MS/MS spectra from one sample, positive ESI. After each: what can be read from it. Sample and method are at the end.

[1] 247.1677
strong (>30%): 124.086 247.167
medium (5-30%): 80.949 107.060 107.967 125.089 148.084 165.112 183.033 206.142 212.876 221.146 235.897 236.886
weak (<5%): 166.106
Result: Best ion formula, uncertain: C12H19N6+. This scan alone may not settle the call. RT = 6.0 min.
Peaks:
107.060 C6H7N2+
124.086 C6H10N3+
165.112 C8H13N4+
247.167 precursor

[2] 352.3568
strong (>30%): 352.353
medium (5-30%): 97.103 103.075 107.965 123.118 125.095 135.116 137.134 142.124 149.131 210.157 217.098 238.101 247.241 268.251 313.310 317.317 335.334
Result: Best ion formula, uncertain: C23H46NO+. This ion alone may not settle the call. RT = 6.1 min

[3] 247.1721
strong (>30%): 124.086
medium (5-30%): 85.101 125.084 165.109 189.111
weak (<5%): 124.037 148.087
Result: Low-mass fragments fit 85.101 C6H13+. Ranked ion formulas (unconfirmed): C13H27O2S+ 0.20. RT = 6.1 min

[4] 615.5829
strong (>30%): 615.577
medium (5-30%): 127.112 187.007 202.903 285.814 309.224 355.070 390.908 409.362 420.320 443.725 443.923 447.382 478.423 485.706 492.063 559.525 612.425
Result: Best ion formula, uncertain: C38H76N2NaO2+. This ion alone may not settle the call. Much of the strong signal is not assigned to this ion. RT = 6.3 min

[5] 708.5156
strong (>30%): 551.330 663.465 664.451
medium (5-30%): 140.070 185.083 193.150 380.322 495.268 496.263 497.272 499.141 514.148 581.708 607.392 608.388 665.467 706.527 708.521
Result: Best ion formula, uncertain: C37H75NO9P+. Likely class: Glycerophospholipids. This scan alone may not settle the call. RT = 6.3 min.
Peaks:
140.070 C7H10NO2+
495.268 C23H44O9P+
496.263 C22H43NO9P+
551.330 C27H52O9P+
607.392 C31H60O9P+
608.388 C30H59NO9P+
664.451 C34H67NO9P+
708.521 precursor

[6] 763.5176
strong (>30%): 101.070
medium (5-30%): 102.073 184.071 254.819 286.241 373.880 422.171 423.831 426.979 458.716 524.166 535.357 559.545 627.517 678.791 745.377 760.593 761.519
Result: Best ion formula, uncertain: C44H76O8P+. This ion alone may not settle the call. Much of the strong signal is not assigned to this ion. RT = 6.3 min

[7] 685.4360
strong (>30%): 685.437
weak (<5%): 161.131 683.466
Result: The ion is C42H63NaO4P+. This ion alone may not settle the call. RT = 6.3 min

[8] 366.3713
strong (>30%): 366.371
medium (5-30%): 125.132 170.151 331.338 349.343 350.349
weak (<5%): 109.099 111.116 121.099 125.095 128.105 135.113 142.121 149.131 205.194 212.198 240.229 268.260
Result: Likely the lipid FA 24:1 amide (C24H47NO, [M+H]+). RT = 6.3 min.
Peaks:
109.099 C8H13+
111.116 C8H15+
121.099 C9H13+
125.095 C8H13O+
125.132 C9H17+
128.105 C7H14NO+
142.121 C8H16NO+
149.131 C11H17+
212.198 C13H26NO+
240.229 C15H30NO+
268.260 C17H34NO+
331.338 C24H43+
349.343 C24H45O+
366.371 precursor

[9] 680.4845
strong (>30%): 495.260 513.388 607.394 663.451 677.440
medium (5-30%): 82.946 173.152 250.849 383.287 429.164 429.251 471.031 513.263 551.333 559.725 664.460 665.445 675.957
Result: [M+NH4]+ of C42H63O4P, probably Tris(2,4-di-tert-butylphenyl)phosphate, CC(C)(C)c1ccc(OP(=O)(Oc2ccc(C(C)(C)C)cc2C(C)(C)C)Oc2ccc(C(C)(C)C)cc2C(C)(C)C)c(C(C)(C)C)c1. Likely class: Organic phosphoric acids and derivatives. This scan alone may not settle the call. RT = 6.3 min.
Ranked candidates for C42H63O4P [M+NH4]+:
Tris(2,4-di-tert-butylphenyl)phosphate, CC(C)(C)c1ccc(OP(=O)(Oc2ccc(C(C)(C)C)cc2C(C)(C)C)Oc2ccc(C(C)(C)C)cc2C(C)(C)C)c(C(C)(C)C)c1: 72%
none of these: 28%
Peaks:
429.251 C26H38O3P+
495.260 C30H40O4P+
607.394 C38H56O4P+
663.451 C42H64O4P+

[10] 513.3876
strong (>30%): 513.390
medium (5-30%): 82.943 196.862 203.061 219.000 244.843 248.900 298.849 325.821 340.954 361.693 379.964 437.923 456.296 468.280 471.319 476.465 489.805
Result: Best ion formula, uncertain: C33H53O4+. This scan alone may not settle the call. RT = 6.4 min

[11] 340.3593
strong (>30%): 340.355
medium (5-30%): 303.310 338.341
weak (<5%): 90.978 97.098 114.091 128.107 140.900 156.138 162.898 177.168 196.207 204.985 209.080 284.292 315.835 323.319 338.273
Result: Best ion formula, uncertain: C22H46NO+. This scan alone may not settle the call. RT = 6.4 min

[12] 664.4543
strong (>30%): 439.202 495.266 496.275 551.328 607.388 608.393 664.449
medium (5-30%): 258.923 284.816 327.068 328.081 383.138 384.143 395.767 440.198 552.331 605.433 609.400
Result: Ion C42H64O4P+, likely [M+H]+ of C42H63O4P; structure open. What was isolated is the M+1 isotope of that ion. RT = 6.4 min

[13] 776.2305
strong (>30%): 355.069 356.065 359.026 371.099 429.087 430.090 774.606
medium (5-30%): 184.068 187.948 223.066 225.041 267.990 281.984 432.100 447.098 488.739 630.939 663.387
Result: Likely siloxane background ion. This scan alone may not settle the call. RT = 6.4 min

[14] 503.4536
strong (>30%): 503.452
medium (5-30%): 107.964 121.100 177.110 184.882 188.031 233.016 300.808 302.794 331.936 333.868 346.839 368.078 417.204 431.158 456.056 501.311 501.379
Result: The ion is C30H60N2NaO2+. This ion alone may not settle the call. RT = 6.5 min

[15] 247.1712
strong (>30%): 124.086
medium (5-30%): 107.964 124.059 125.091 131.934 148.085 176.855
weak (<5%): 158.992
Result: Best ion formula, uncertain: C16H23O2+. This scan alone may not settle the call. RT = 6.7 min

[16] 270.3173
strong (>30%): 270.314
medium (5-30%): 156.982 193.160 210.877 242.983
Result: Best ion formula, uncertain: C18H40N+. This scan alone may not settle the call. RT = 6.7 min

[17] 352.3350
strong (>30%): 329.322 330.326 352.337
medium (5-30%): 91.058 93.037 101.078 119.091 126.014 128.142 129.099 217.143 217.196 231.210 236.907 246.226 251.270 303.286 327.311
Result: Low-mass fragments fit 128.142 C8H18N+. RT = 6.8 min

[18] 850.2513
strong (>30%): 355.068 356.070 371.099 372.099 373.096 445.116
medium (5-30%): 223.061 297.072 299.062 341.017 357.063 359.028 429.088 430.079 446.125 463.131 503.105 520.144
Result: Likely siloxane background ion. This scan alone may not settle the call. RT = 6.8 min

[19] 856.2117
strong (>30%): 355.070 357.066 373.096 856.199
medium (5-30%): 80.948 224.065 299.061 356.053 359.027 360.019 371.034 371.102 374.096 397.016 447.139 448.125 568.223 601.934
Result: Best ion formula, uncertain: C42H40NaO18+. What was isolated is the M+1 isotope of that ion. RT = 6.8 min

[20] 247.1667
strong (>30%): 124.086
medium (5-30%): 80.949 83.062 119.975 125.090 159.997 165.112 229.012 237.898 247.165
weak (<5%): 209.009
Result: Best ion formula, uncertain: C12H19N6+. This scan alone may not settle the call. RT = 6.8 min.
Peaks:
124.086 C6H10N3+
165.112 C8H13N4+
247.165 precursor

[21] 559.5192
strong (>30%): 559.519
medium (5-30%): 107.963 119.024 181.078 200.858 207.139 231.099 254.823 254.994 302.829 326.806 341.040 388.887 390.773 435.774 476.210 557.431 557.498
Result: Best ion formula, uncertain: C34H68N2NaO2+. This ion alone may not settle the call. RT = 6.9 min

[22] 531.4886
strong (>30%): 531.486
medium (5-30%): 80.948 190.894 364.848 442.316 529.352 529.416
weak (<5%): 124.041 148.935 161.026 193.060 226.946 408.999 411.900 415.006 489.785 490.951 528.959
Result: The ion is C32H64N2NaO2+. This ion alone may not settle the call. RT = 7.0 min

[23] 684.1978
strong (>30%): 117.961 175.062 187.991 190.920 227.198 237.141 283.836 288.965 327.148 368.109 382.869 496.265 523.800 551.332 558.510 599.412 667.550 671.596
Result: Likely siloxane background ion. This scan alone may not settle the call. RT = 7.1 min

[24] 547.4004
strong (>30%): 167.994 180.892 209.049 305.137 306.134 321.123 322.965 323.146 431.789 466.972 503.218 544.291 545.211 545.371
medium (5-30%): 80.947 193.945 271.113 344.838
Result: Best ion formula, uncertain: C33H55O6+. Much of the strong signal is not assigned to this ion. RT = 7.2 min

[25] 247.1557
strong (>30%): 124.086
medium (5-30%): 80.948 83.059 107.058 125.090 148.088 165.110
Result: Ranked ion formulas (unconfirmed): C13H19N4O+ 0.10. RT = 7.3 min

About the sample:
Species: Homo sapiens
Acquired on: maXis
Data set: DrugMetabolism
